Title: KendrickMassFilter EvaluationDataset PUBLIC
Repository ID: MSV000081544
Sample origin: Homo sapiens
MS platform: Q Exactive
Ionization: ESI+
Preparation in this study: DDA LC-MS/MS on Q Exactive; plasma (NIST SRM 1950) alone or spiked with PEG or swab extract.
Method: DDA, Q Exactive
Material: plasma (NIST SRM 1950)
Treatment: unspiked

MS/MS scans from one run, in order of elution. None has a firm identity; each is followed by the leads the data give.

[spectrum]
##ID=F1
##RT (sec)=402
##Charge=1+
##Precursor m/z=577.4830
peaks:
59.0497 / 13 (C3H7O+), 67.0547 / 28 (C5H7+), 69.0702 / 44 (C5H9+), 81.0701 / 78 (C6H9+), 83.0857 / 53 (C6H11+), 87.0444 / 12 (C4H7O2+), 93.0702 / 11 (C7H9+), 95.0856 / 39 (C7H11+)
97.1015 / 32 (C7H13+), 105.0701 / 41 (C8H9+), 107.0856 / 12 (C8H11+), 109.1015 / 27 (C8H13+), 119.0857 / 33 (C9H11+), 121.1014 / 30 (C9H13+), 123.1171 / 35 (C9H15+), 147.1169 / 100 (C11H15+)
161.1324 / 10 (C12H17+), 165.1281 / 51 (C11H17O+)
Annotation: Ion formula probably C36H65O5+. The call may need more than this one scan. (p = 0.75)

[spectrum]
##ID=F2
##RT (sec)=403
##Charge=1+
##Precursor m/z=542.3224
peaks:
55.0548 / 2, 69.0703 / 3, 81.0702 / 6 (C6H9+), 86.0965 / 21 (C5H12N+), 90.9767 / 3, 95.0856 / 6 (C7H11+), 97.1013 / 3, 101.0599 / 3
104.1071 / 100 (C5H14NO+), 109.1014 / 2, 111.0446 / 2, 121.1012 / 2, 129.0546 / 5 (C6H9O3+), 146.9821 / 25 (C2H5NaO4P+), 337.2739 / 7 (C21H37O3+), 483.2479 / 39 (C23H41NaO7P+ loss of C3H9N)
484.2531 / 3, 542.3218 / 8 (C26H50NNaO7P+ (precursor))
Annotation: C26H50NNaO7P+; most likely C26H50NO7P as [M+Na]+. No structure assigned. Class: Glycerophospholipids. (p = 0.95)

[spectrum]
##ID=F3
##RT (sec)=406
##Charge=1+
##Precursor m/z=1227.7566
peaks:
60.0449 / 4, 84.0446 / 6 (C4H6NO+), 126.0550 / 24 (C6H8NO2+), 138.0552 / 16 (C7H8NO2+), 144.0655 / 8 (C6H10NO3+), 168.0659 / 7 (C8H10NO3+), 186.0759 / 7 (C8H12NO4+), 204.0870 / 29 (C8H14NO5+)
252.2687 / 7 (C17H34N+), 264.2687 / 100 (C18H34N+), 282.2789 / 10 (C18H36NO+), 366.1397 / 2, 502.5020 / 3, 520.5096 / 24
Annotation: Tentatively CCCCCCCCCCCCCC=CC(O)C(COC1OC(CO)C(OC2OC(COC3OC(CO)C(O)C(O)C3NC(C)=O)C(O)C(OC3OC(CO)C(O)C(O)C3O)C2O)C(O)C1O)NC(=O)CCCCCCCCCCCCCCC or a related isomer (C60H110N2O23, [M+H]+). Class: Sphingolipids. (p = 0.53).
Possible structures for C60H110N2O23 [M+H]+ (probability): Gb4Cer d18:1/16:0, CCCCCCCCCCCCCC=CC(O)C(COC1OC(CO)C(OC2OC(CO)C(OC3OC(CO)C(O)C(OC4OC(CO)C(O)C(O)C4NC(C)=O)C3O)C(O)C2O)C(O)C1O)NC(=O)CCCCCCCCCCCCCCC (22%); iGb4Cer d18:1/16:0, CCCCCCCCCCCCCC=CC(O)C(COC1OC(CO)C(OC2OC(CO)C(O)C(OC3OC(CO)C(O)C(OC4OC(CO)C(O)C(O)C4NC(C)=O)C3O)C2O)C(O)C1O)NC(=O)CCCCCCCCCCCCCCC (4%); CCCCCCCCCCCCCC=CC(O)C(COC1OC(CO)C(OC2OC(CO)C(OC3OC(CO)C(O)C(O)C3NC(C)=O)C(OC3OC(CO)C(O)C(O)C3O)C2O)C(O)C1O)NC(=O)CCCCCCCCCCCCCCC (4%); CCCCCCCCCCCCCC=CC(O)C(COC1OC(CO)C(OC2OC(COC3OC(CO)C(O)C(O)C3NC(C)=O)C(O)C(OC3OC(CO)C(O)C(O)C3O)C2O)C(O)C1O)NC(=O)CCCCCCCCCCCCCCC (4%); not listed (66%)

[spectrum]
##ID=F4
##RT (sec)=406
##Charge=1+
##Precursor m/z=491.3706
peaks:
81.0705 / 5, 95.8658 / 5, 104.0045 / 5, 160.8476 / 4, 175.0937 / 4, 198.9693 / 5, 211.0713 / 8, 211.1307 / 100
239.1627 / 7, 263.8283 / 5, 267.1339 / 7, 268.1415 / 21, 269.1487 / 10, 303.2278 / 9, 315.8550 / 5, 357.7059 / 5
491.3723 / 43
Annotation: No confident match or formula.

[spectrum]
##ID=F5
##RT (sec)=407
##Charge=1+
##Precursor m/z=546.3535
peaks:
57.0704 / 3, 60.0814 / 2, 63.0916 / 2, 86.0966 / 18 (C5H12N+), 87.0999 / 3, 95.0853 / 2, 104.1071 / 100 (C5H14NO+), 124.9999 / 3
131.8282 / 2, 146.9820 / 17 (C2H5NaO4P+), 184.0739 / 25, 341.3049 / 11 (C21H41O3+), 487.2774 / 33, 502.8794 / 3, 546.3552 / 11 (C26H54NNaO7P+ (precursor))
Annotation: C26H54NNaO7P+; most likely C26H54NO7P as [M+Na]+. No structure assigned. Class: Glycerophospholipids. (p = 0.97)

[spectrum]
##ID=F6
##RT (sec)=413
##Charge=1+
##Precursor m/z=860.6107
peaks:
95.0856 / 2, 250.2530 / 9 (C17H32N+), 262.2530 / 100 (C18H32N+), 263.2561 / 8, 280.2635 / 11 (C18H34NO+), 500.4837 / 2, 518.4951 / 14 (C34H64NO2+)
Annotation: Tentatively the lipid Hex2Cer 34:2;O2 (C46H85NO13, [M+H]+). (p = 0.69)

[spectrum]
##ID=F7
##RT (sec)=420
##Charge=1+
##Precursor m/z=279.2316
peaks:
57.0704 / 27 (C4H9+), 67.0546 / 68 (C5H7+), 69.0703 / 8 (C5H9+), 80.9480 / 6, 81.0702 / 85 (C6H9+ loss of C12H22O2), 90.9768 / 9, 91.9252 / 7, 91.9303 / 5
93.0700 / 9 (C7H9+ loss of C11H22O2), 95.0857 / 75 (C7H11+ loss of C11H20O2), 109.1013 / 37 (C8H13+ loss of C10H18O2), 121.1015 / 9 (C9H13+ loss of C9H18O2), 123.1172 / 21 (C9H15+ loss of C9H16O2), 135.1168 / 9 (C10H15+ loss of C8H16O2), 137.1329 / 8 (C10H17+ loss of C8H14O2), 149.0235 / 100
204.2254 / 5, 279.2323 / 24 (C18H31O2+ (precursor))
Annotation: Ion formula C18H31O2+; adduct and structure open. Class: Fatty Acyls. (p = 1.00)

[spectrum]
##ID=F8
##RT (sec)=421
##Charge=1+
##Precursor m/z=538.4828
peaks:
57.0706 / 4, 60.0813 / 11 (C3H10N+), 69.0701 / 3, 81.0703 / 3, 83.0858 / 3, 85.0286 / 100 (C4H5O2+), 86.0967 / 2, 95.0858 / 3
104.1071 / 31 (C5H14NO+), 179.1880 / 2, 184.0740 / 5, 223.0587 / 3, 264.2689 / 12 (C18H34N+), 497.2815 / 36, 498.2805 / 4, 538.4833 / 49 (C33H64NO4+ (precursor))
Annotation: Ion formula probably C33H64NO4+. Class: Fatty Acyls. (p = 0.73)

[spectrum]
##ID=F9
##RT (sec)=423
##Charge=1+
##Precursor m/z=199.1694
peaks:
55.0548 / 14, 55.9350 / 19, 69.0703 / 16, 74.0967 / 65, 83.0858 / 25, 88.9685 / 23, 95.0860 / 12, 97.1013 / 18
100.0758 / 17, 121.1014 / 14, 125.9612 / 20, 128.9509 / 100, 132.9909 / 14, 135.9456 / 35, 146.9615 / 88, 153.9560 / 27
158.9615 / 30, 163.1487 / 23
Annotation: C12H23O2+; most likely C12H22O2 as [M+H]+. No structure assigned. Much of the strong signal is not assigned to this ion.

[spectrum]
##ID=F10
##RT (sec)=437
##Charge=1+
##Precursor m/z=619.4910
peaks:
184.0745 / 2, 337.2364 / 3, 339.2511 / 100 (C18H36NaO4+), 340.2553 / 9, 619.4928 / 72 (C36H68NaO6+ (precursor))
Annotation: Ion formula probably C36H68NaO6+. (p = 0.61)

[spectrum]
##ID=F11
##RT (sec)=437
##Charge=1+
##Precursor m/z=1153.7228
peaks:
236.2380 / 3, 252.2695 / 7 (C17H34N+), 264.2687 / 100 (C18H34N+), 274.0923 / 5 (C11H16NO7+), 282.2794 / 11 (C18H36NO+), 502.4998 / 4, 520.5098 / 13
Annotation: Tentatively GM3 d18:1/16:0, CCCCCCCCCCCCCC=CC(O)C(COC1OC(CO)C(OC2OC(CO)C(O)C(OC3(C(=O)O)CC(O)C(NC(C)=O)C(C(O)C(O)CO)O3)C2O)C(O)C1O)NC(=O)CCCCCCCCCCCCCCC or a related isomer (C57H104N2O21, [M+H]+). Class: Sphingolipids. (p = 0.66).
Possible structures for C57H104N2O21 [M+H]+ (probability): GM3 d18:1/16:0, CCCCCCCCCCCCCC=CC(O)C(COC1OC(CO)C(OC2OC(CO)C(O)C(OC3(C(=O)O)CC(O)C(NC(C)=O)C(C(O)C(O)CO)O3)C2O)C(O)C1O)NC(=O)CCCCCCCCCCCCCCC (66%); not listed (34%)

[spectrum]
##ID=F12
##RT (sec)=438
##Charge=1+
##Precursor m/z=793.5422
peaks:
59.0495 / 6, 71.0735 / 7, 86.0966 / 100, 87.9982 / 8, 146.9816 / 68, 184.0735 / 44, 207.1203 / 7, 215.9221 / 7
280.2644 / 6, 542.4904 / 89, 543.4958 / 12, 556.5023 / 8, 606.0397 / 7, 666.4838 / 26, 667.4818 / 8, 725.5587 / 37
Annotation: Small ions: 86.0966 C5H12N+, 59.0495 C3H7O+.

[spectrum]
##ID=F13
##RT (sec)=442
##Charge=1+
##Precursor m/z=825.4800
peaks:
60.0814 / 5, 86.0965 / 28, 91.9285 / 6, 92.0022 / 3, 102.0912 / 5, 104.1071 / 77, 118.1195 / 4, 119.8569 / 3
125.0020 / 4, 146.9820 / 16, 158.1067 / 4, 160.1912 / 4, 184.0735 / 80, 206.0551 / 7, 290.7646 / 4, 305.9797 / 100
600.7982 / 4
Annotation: Small ions: 104.1071 C5H14NO+, 102.0912 C5H12NO+, 86.0965 C5H12N+.

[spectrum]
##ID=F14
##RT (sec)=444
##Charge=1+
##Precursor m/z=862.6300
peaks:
59.0496 / 3, 86.0967 / 12 (C5H12N+), 104.1066 / 3, 127.8653 / 3, 146.9819 / 19, 184.0725 / 3, 224.0509 / 3, 236.2380 / 4 (C16H30N+)
252.2693 / 13 (C17H34N+), 264.2686 / 100 (C18H34N+), 264.2957 / 6, 265.2730 / 4, 282.2796 / 6 (C18H36NO+), 502.4996 / 5 (C34H64NO+), 520.5089 / 19 (C34H66NO2+), 542.4929 / 6
543.4934 / 4, 667.4882 / 4
Annotation: Tentatively the lipid Hex2Cer 34:1;O2 (C46H87NO13, [M+H]+). (p = 0.67)

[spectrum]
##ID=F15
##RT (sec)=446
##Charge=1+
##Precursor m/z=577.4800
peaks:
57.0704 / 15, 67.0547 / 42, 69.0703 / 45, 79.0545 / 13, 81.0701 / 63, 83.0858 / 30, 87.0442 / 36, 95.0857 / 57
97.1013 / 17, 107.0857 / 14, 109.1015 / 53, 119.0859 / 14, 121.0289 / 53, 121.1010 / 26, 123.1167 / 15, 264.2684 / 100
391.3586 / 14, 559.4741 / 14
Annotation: Ranked ion formulas (unconfirmed): C31H65N2O7+ (score 0.09, explains 90%). Small ions: 123.1167 C9H15+, 121.1010 C9H13+, 119.0859 C9H11+, 109.1015 C8H13+, 107.0857 C8H11+, 97.1013 C7H13+, 95.0857 C7H11+, 87.0442 C4H7O2+, 83.0858 C6H11+, 81.0701 C6H9+, 79.0545 C6H7+, 69.0703 C5H9+, 67.0547 C5H7+, 57.0704 C4H9+.

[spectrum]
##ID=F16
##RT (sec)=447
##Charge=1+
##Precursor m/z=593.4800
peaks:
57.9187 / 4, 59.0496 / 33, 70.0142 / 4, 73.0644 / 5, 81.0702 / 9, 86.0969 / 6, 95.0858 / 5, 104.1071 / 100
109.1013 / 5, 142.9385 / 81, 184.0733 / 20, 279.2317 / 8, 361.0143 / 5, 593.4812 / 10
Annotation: Small ions: 109.1013 C8H13+, 104.1071 C5H14NO+, 95.0858 C7H11+, 86.0969 C5H12N+, 81.0702 C6H9+, 59.0496 C3H7O+.

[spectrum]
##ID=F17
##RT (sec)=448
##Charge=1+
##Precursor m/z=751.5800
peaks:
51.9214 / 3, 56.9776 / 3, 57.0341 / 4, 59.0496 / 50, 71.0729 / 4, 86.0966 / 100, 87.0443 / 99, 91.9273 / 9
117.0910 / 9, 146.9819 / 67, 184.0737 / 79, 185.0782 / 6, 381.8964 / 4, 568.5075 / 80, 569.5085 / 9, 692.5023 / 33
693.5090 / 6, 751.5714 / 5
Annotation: Small ions: 117.0910 C6H13O2+, 87.0443 C4H7O2+, 86.0966 C5H12N+, 59.0496 C3H7O+.

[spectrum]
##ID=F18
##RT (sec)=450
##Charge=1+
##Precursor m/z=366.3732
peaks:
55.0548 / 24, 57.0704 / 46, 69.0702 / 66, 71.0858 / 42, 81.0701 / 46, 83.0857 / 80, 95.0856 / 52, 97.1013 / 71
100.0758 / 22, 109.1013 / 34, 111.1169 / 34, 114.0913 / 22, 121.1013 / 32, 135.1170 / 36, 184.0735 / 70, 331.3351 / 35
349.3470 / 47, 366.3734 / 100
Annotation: Neutral losses: NH3 to 349.3470. Small ions: 135.1170 C10H15+, 121.1013 C9H13+, 114.0913 C6H12NO+, 111.1169 C8H15+, 109.1013 C8H13+, 100.0758 C5H10NO+, 97.1013 C7H13+, 95.0856 C7H11+, 83.0857 C6H11+, 81.0701 C6H9+, 71.0858 C5H11+, 69.0702 C5H9+, 57.0704 C4H9+, 55.0548 C4H7+.

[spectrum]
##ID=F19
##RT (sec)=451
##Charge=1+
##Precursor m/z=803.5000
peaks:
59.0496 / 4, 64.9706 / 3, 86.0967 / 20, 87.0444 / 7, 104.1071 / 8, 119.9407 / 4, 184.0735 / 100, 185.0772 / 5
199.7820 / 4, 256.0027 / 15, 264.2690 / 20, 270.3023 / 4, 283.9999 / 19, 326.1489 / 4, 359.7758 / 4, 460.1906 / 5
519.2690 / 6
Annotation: Small ions: 104.1071 C5H14NO+, 87.0444 C4H7O2+, 86.0967 C5H12N+.

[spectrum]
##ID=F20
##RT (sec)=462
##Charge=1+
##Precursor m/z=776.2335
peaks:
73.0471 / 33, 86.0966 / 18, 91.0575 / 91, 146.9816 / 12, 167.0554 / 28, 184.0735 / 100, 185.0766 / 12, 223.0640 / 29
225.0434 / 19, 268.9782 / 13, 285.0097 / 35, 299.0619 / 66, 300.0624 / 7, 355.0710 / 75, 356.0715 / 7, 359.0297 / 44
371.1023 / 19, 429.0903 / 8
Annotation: Likely siloxane background ion. (p = 0.95)

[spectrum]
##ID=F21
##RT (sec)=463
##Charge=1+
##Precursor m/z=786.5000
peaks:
57.0341 / 3, 59.9495 / 4, 86.0964 / 8 (C5H12N+), 91.9266 / 8, 120.9661 / 19, 164.0087 / 31 (C2H8NNaO4P+), 184.0736 / 100, 205.0111 / 4
217.7645 / 5, 234.2496 / 4, 235.0893 / 5, 281.1031 / 4, 473.6954 / 4, 521.2471 / 5, 645.4878 / 8
Annotation: Ion formula probably C43H74NNaO8P+. Class: Glycerophospholipids. (p = 0.77)

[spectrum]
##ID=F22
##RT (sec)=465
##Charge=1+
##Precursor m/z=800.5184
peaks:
86.0965 / 41 (C5H12N+), 91.9269 / 4, 95.0856 / 4, 118.8718 / 3, 124.9997 / 5, 133.1112 / 4, 146.9820 / 28 (C2H5NaO4P+), 184.0736 / 100
392.8888 / 3, 578.3515 / 4, 617.4545 / 7, 671.4588 / 4
Annotation: Ion formula probably C44H76NNaO8P+. Class: Glycerophospholipids. (p = 0.81)

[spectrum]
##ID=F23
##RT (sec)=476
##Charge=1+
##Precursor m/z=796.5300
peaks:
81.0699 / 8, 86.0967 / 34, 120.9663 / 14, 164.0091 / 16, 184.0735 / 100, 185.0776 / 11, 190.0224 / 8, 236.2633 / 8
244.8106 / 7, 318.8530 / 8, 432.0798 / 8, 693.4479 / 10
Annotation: Small ions: 86.0967 C5H12N+, 81.0699 C6H9+.

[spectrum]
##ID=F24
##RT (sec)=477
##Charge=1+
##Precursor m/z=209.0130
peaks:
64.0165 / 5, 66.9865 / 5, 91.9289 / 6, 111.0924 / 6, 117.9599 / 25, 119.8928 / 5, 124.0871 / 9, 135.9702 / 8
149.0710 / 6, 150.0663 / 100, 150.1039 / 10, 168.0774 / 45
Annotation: No confident match or formula.

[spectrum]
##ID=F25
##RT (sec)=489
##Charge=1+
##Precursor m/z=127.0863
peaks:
58.0657 / 10 (C3H8N+ loss of C3H3NO), 59.0608 / 73 (C2H7N2+ loss of C4H4O), 63.9273 / 4, 68.0499 / 20 (C4H6N+ loss of C2H5NO), 69.0339 / 30 (C4H5O+ loss of C2H6N2), 83.0858 / 30, 84.0444 / 10 (C4H6NO+ loss of C2H5N), 84.0811 / 6 (C5H10N+ loss of HNCO)
85.0397 / 97 (C3H5N2O+ loss of C3H6), 85.0761 / 43 (C4H9N2+ loss of C2H2O), 86.0351 / 7, 86.0602 / 9 (C4H8NO+ loss of C2H3N), 86.0965 / 10, 87.0191 / 9, 109.0763 / 10 (C6H9N2+ loss of H2O), 110.0603 / 6 (C6H8NO+ loss of NH3)
110.1368 / 4, 127.0868 / 100 (C6H11N2O+ (precursor))
Annotation: C6H11N2O+; most likely C6H10N2O as [M+H]+. No structure assigned. (p = 0.90).
Possible structures for C6H10N2O [M+H]+ (probability): 2,4-dimethyl-4,5-dihydro-1H-pyrimidin-6-one, CC1=NC(C)CC(=O)N1 (26%); 2-methyl-1,4,5,6-tetrahydro-1,3-diazepin-7-one, CC1=NCCCC(=O)N1 (6%); not listed (68%)
